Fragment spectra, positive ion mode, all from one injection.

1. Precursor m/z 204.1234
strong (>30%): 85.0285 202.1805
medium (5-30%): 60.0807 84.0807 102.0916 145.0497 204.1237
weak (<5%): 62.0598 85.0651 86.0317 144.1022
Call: [M]+ of C9H18NO4; a weak lead is Acetylcarnitine, CC(=O)OC(CC(=O)O)C[N+](C)(C)C or something close to it. RT 84 s.
Candidates for C9H18NO4 [M+H]+, with the chance of each: Acetylcarnitine, CC(=O)OC(CC(=O)O)C[N+](C)(C)C 30%; something else 70%
Peak assignments: 204.1237 precursor; 145.0497 C6H9O4+ loss of C3H9N; 144.1022 C7H14NO2+ loss of C2H4O2; 102.0916 C5H12NO+; 85.0285 C4H5O2+; 84.0807 C5H10N+; 60.0807 C3H10N+

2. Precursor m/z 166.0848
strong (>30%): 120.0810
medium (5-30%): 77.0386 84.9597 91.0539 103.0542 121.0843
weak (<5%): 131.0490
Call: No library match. No formula scored well. Fragments with one fitting formula: 120.0810 C8H10N+, 103.0542 C8H7+, 91.0539 C7H7+, 77.0386 C6H5+. RT 199 s.

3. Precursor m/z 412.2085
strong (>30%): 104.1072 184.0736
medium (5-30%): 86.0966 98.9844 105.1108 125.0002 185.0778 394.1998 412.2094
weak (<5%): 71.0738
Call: A weak lead: LPC 9:1;O, C17H34NO8P, [M+H]+. RT 503 s.
Peak assignments: 412.2094 precursor; 394.1998 C17H33NO7P+ loss of H2O; 184.0736 C5H15NO4P+; 125.0002 C2H6O4P+; 104.1072 C5H14NO+; 98.9844 H4O4P+; 86.0966 C5H12N+

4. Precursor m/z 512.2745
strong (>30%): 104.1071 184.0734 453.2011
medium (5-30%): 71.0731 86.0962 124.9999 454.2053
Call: Likely formula C24H44NO7P ([M+Na]+, ion C24H44NNaO7P+). RT 890 s.
Peak assignments: 453.2011 C21H35NaO7P+ loss of C3H9N; 104.1071 C5H14NO+; 86.0962 C5H12N+

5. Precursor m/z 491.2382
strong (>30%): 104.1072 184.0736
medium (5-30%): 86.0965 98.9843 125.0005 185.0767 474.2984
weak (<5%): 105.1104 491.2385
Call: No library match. No formula scored well. Fragments with one fitting formula: 104.1072 C5H14NO+, 86.0965 C5H12N+. RT 965 s.

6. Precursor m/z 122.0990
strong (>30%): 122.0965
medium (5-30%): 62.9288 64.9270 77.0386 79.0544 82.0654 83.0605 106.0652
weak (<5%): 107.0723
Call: Likely formula C8H11N ([M+H]+, ion C8H12N+). Class: Benzene and substituted derivatives. RT 1319 s.
Candidates for C8H11N [M+H]+, with the chance of each: 2,5-Xylidine, Cc1ccc(C)c(N)c1 11%; 3,5-Xylidine, Cc1cc(C)cc(N)c1 11%; N,N-Dimethylaniline, CN(C)c1ccccc1 9%; 2,3-Xylidine, Cc1cccc(N)c1C 9%; 2,4-Dimethylaniline, Cc1ccc(N)c(C)c1 8%; something else 52%
Peak assignments: 122.0965 precursor; 107.0723 C7H9N+•; 106.0652 C7H8N+ loss of CH4; 82.0654 C5H8N+ loss of C3H4; 79.0544 C6H7+ loss of C2H5N; 77.0386 C6H5+ loss of C2H7N

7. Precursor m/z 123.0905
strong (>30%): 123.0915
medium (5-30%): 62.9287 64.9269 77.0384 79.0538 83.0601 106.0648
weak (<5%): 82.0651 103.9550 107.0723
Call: Likely formula C7H10N2 ([M+H]+, ion C7H11N2+). RT 1366 s.
Candidates for C7H10N2 [M+H]+, with the chance of each: 2,6-diaminotoluene, Cc1c(N)cccc1N 11%; 2,3-Diaminotoluene, Cc1cccc(N)c1N 11%; 3,4-Diaminotoluene, Cc1ccc(N)c(N)c1 10%; 2,4-Diaminotoluene, Cc1ccc(N)cc1N 3%; something else 65%
Peak assignments: 123.0915 precursor; 107.0723 C7H9N+•; 106.0648 C7H8N+ loss of NH3; 83.0601 C4H7N2+ loss of C3H4; 82.0651 C5H8N+ loss of C2H3N; 79.0538 C6H7+ loss of CH4N2; 77.0384 C6H5+ loss of CH6N2

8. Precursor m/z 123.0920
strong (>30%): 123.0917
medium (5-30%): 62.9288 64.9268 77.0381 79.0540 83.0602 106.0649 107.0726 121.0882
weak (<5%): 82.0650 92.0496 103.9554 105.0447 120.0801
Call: Likely formula C7H10N2 ([M+H]+, ion C7H11N2+). RT 1484 s.
Candidates for C7H10N2 [M+H]+, with the chance of each: 2,6-diaminotoluene, Cc1c(N)cccc1N 16%; 2,3-Diaminotoluene, Cc1cccc(N)c1N 13%; 3,4-Diaminotoluene, Cc1ccc(N)c(N)c1 6%; 2,4-Diaminotoluene, Cc1ccc(N)cc1N 3%; something else 62%
Peak assignments: 107.0726 C7H9N+•; 106.0649 C7H8N+ loss of NH3; 92.0496 C6H6N+ loss of CH5N; 83.0602 C4H7N2+ loss of C3H4; 82.0650 C5H8N+ loss of C2H3N; 79.0540 C6H7+ loss of CH4N2; 77.0381 C6H5+ loss of CH6N2

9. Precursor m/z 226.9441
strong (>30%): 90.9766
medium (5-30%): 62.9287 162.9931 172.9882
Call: Reads as inorganic or metal-containing ion. RT 1496 s.

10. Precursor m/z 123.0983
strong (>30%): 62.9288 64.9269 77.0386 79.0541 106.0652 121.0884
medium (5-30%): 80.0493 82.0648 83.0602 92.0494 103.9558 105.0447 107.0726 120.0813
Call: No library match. No formula scored well. RT 1545 s.

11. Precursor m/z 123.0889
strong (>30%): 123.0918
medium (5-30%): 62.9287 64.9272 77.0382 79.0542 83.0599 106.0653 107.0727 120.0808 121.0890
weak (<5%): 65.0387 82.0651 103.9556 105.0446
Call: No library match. No formula scored well. RT 1564 s.

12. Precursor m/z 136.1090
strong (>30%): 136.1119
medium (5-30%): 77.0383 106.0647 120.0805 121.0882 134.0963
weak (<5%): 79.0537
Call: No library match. No formula scored well. RT 1596 s.

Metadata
Organism or sample type: Pseudo-nitzschia multistriata
Instrument: Bruker Daltonics maXis series
Study design: The marine diatom Pseudo-nitzschia multistriata was studied during sexual reproduction. Vegetative monocultures of two opposite mating types were compared with mixed cultures (cross) at three harvest times. Cell extracts were profiled by untargeted LC-MS/MS.
Material: cell pellet endo-metabolites
Medium: artificial sea water
Data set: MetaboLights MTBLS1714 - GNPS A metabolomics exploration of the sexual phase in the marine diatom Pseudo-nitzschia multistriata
